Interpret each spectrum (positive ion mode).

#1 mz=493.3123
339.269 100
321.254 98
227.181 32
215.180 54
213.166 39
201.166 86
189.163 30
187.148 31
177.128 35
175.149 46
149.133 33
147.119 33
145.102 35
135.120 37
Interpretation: Small ions: 145.102 C11H13+. tR 5.2 min.

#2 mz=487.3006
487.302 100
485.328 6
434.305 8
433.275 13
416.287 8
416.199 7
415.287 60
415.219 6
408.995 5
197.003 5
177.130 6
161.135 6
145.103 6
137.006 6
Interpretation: Ion formula probably C27H44NaO6+. This ion alone may not settle the call. (p = 0.74). tR 5.9 min.
Peaks:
  m/z 145.103 C11H13+
  m/z 161.135 C12H17+
  m/z 487.302 C27H44NaO6+ precursor

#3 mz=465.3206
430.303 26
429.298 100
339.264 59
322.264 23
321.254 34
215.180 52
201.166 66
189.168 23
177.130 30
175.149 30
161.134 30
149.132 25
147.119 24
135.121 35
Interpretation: Ion formula probably C27H45O6+. (p = 0.76). tR 5.9 min.
Peaks:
  m/z 147.119 C11H15+
  m/z 149.132 C11H17+
  m/z 161.134 C12H17+
  m/z 175.149 C13H19+
  m/z 177.130 C12H17O+
  m/z 201.166 C15H21+
  m/z 215.180 C16H23+
  m/z 429.298 C27H41O4+ loss of 2 H2O

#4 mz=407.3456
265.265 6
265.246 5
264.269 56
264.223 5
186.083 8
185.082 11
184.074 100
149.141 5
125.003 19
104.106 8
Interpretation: Small ions: 149.141 C5H17N4O+, 104.106 C5H14NO+. tR 7.6 min.

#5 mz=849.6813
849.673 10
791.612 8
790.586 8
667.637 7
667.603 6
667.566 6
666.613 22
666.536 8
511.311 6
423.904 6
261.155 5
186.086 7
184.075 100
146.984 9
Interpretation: Ion formula probably C48H95N2NaO6P+. (p = 0.65). tR 8.4 min.
Peaks:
  m/z 791.612 C44H85N2NaO6P+ loss of C4H10

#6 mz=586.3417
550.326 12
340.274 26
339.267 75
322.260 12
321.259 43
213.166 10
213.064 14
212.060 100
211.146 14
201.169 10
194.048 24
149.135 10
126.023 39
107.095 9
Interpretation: Likely formula C30H51NO8S ([M+H]+, ion C30H52NO8S+). A better scan would help confirm this. (p = 0.83). tR 5.2 min.
Peaks:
  m/z 126.023 C2H8NO3S+
  m/z 201.169 C12H25S+
  m/z 212.060 C6H14NO5S+
  m/z 339.267 C24H35O+
  m/z 550.326 C30H48NO6S+ loss of 2 H2O

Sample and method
Source given for the study: animalia
Mass spectrometer: maXis
Preparation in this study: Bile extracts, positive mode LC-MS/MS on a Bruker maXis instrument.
Method: positive mode LC-MS/MS, maXis
Material: bile
Title: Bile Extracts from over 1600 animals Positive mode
Tags: Bile Acids, Animals, Bile Salts
